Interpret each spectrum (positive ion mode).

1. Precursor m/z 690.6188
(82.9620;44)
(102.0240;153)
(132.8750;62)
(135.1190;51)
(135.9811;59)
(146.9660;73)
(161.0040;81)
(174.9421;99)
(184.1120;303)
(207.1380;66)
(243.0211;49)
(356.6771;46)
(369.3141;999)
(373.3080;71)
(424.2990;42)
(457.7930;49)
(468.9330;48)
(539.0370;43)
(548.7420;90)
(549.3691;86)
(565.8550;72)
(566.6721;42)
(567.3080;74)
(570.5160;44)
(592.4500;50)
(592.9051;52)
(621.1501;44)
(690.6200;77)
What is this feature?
Best ion formula, uncertain: C47H80NO2+. Estimated probability 0.57. Retention time: 52.3 min.
Peaks: 184.1120: C13H14N+ | 207.1380: C13H19O2+ | 369.3141: C26H41O+ | 373.3080: C25H41O2+ | 690.6200: precursor

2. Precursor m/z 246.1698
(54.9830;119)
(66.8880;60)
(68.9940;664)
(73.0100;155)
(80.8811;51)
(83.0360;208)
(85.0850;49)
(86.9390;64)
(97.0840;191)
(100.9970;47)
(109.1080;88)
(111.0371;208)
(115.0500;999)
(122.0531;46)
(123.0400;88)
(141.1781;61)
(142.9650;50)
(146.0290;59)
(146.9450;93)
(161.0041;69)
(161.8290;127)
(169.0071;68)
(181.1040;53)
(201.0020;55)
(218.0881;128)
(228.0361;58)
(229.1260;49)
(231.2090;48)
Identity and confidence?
Best ion formula, uncertain: C12H24NO4+. Some main peaks are unassigned, so the spectrum may be mixed. Retention time: 52.3 min.

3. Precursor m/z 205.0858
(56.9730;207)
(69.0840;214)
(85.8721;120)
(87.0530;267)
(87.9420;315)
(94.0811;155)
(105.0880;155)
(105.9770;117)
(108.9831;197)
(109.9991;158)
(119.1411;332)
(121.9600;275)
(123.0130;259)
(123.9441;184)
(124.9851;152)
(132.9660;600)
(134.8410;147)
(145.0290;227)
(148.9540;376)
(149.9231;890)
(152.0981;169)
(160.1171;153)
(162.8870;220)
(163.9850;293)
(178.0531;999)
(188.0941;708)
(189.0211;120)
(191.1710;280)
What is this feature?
Best ion formula, uncertain: C12H13O3+. Some main peaks are unassigned, so the spectrum may be mixed. Retention time: 52.3 min.

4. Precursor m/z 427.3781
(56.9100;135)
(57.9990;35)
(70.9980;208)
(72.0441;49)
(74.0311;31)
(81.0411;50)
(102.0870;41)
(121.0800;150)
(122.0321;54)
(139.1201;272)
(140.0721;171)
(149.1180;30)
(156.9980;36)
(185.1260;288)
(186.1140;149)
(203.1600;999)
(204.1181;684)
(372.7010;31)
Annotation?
Composition C26H51O4+; not identified further. This scan alone may not settle the call. Some main peaks are unassigned, so the spectrum may be mixed. Retention time: 52.3 min.

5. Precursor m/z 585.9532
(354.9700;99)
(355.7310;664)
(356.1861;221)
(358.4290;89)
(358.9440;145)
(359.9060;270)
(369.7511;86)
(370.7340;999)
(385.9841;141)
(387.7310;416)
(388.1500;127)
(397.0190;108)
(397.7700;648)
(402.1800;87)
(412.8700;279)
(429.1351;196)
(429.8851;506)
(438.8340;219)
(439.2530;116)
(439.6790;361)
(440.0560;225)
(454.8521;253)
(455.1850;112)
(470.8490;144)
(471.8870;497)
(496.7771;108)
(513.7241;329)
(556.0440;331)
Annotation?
Reads as inorganic or metal-containing ion. Estimated probability 0.65. Retention time: 52.3 min.

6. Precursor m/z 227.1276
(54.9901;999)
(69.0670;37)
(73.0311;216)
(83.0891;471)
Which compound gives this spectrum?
Composition C12H19O4+; not identified further. This scan alone may not settle the call. Some main peaks are unassigned, so the spectrum may be mixed. Retention time: 52.3 min.

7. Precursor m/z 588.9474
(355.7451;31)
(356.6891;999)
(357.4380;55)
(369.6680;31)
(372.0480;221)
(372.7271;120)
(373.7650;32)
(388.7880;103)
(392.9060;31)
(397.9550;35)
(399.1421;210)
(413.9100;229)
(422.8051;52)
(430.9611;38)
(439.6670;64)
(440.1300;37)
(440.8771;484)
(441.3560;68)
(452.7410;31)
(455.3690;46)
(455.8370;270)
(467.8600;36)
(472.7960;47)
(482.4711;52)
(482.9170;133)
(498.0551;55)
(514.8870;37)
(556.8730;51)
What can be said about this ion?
Reads as inorganic or metal-containing ion. Estimated probability 0.65. Retention time: 52.3 min.

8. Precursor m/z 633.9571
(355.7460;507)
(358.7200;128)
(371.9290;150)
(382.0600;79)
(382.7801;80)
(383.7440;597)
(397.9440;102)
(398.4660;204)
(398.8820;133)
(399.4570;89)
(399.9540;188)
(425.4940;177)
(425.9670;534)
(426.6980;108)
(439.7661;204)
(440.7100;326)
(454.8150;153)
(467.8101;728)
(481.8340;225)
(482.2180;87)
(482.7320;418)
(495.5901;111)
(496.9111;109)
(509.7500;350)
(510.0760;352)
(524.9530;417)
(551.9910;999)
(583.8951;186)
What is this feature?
Reads as inorganic or metal-containing ion. Estimated probability 0.65. Retention time: 52.3 min.

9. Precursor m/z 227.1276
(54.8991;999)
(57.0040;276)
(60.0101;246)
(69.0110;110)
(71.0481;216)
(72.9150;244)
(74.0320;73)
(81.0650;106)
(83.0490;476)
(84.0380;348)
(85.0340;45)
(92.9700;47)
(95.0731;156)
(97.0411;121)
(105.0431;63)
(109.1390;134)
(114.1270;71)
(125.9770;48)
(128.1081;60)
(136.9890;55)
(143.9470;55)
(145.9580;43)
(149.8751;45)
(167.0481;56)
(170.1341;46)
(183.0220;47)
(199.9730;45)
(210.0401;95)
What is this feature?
Best ion formula, uncertain: C12H19O4+. Some main peaks are unassigned, so the spectrum may be mixed. Retention time: 52.3 min.

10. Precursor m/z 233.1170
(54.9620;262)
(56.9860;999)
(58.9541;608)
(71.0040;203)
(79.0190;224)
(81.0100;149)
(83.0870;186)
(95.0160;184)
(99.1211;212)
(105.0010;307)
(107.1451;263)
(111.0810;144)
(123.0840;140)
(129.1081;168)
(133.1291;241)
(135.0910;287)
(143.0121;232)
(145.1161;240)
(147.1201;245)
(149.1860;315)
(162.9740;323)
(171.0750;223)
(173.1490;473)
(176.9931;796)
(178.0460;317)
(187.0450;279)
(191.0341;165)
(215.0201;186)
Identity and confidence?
Best ion formula, uncertain: C14H17O3+. This scan alone may not settle the call. Some main peaks are unassigned, so the spectrum may be mixed. Retention time: 52.3 min.

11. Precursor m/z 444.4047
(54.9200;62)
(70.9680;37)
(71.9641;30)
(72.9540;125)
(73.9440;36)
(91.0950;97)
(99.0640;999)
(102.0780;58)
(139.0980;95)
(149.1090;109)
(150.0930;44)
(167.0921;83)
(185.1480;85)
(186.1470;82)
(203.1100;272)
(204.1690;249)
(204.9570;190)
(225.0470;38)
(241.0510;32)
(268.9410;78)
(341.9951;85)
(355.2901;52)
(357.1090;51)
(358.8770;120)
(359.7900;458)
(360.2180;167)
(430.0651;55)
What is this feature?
Composition C26H54NO4+; not identified further. This scan alone may not settle the call. Some main peaks are unassigned, so the spectrum may be mixed. Retention time: 52.3 min.

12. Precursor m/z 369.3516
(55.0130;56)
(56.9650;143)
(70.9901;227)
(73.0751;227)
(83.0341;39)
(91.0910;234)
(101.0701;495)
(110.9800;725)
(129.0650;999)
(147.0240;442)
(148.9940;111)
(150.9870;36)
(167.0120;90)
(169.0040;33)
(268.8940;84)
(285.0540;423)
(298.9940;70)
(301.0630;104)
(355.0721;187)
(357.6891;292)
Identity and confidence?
No confident formula. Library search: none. Retention time: 52.3 min.

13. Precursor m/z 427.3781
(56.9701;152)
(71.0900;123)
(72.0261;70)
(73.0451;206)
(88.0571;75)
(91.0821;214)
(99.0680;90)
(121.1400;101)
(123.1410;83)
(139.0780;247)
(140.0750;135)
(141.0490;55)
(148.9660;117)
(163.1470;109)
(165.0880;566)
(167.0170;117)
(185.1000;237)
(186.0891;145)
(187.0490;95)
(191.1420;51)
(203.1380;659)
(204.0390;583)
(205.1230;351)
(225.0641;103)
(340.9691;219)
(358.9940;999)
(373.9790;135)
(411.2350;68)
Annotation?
Composition C26H51O4+; not identified further. This scan alone may not settle the call. Some main peaks are unassigned, so the spectrum may be mixed. Retention time: 52.3 min.

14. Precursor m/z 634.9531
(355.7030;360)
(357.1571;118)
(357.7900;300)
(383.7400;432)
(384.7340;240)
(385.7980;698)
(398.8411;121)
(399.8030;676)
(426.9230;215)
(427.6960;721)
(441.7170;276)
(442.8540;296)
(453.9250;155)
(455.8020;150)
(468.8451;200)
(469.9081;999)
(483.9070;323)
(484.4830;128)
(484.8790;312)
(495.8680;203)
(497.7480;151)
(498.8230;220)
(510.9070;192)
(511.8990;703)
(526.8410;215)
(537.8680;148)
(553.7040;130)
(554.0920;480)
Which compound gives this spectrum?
Reads as inorganic or metal-containing ion. Estimated probability 0.65. Retention time: 52.3 min.

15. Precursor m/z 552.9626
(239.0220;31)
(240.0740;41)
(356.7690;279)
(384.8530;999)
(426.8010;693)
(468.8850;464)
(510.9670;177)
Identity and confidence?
Reads as inorganic or metal-containing ion. Estimated probability 0.65. Retention time: 52.3 min.

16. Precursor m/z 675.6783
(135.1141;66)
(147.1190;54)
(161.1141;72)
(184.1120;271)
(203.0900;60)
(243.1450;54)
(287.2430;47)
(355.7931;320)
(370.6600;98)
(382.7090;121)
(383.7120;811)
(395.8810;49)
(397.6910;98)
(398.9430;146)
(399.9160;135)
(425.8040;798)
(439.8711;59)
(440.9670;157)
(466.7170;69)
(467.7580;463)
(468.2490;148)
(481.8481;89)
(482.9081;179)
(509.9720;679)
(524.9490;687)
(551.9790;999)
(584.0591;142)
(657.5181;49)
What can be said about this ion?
Reads as inorganic or metal-containing ion. Estimated probability 0.65. Retention time: 52.3 min.

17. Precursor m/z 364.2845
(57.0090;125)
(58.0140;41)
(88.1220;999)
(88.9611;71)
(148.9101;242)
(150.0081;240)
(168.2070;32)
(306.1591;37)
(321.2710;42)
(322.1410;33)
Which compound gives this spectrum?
Best ion formula, uncertain: C22H38NO3+. This scan alone may not settle the call. Some main peaks are unassigned, so the spectrum may be mixed. Retention time: 52.3 min.

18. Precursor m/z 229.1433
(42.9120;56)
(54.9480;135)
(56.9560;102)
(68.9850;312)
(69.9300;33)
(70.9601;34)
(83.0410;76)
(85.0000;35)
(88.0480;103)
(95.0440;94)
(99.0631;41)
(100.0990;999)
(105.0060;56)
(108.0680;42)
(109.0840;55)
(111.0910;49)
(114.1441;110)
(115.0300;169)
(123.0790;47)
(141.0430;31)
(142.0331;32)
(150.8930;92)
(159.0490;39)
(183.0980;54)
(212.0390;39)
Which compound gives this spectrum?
Best ion formula, uncertain: C12H21O4+. This ion alone may not settle the call. Some main peaks are unassigned, so the spectrum may be mixed. Retention time: 52.3 min.

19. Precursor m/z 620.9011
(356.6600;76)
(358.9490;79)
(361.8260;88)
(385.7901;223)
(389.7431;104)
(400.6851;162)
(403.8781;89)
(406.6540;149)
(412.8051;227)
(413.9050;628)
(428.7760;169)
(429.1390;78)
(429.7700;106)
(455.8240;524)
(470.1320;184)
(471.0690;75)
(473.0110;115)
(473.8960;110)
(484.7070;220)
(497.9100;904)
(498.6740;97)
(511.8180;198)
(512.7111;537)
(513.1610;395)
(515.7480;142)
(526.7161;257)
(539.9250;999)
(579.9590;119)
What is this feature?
Reads as inorganic or metal-containing ion. Estimated probability 0.65. Retention time: 52.3 min.

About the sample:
Organism or sample type: Homo sapiens
Instrument: Orbitrap Eclipse
Study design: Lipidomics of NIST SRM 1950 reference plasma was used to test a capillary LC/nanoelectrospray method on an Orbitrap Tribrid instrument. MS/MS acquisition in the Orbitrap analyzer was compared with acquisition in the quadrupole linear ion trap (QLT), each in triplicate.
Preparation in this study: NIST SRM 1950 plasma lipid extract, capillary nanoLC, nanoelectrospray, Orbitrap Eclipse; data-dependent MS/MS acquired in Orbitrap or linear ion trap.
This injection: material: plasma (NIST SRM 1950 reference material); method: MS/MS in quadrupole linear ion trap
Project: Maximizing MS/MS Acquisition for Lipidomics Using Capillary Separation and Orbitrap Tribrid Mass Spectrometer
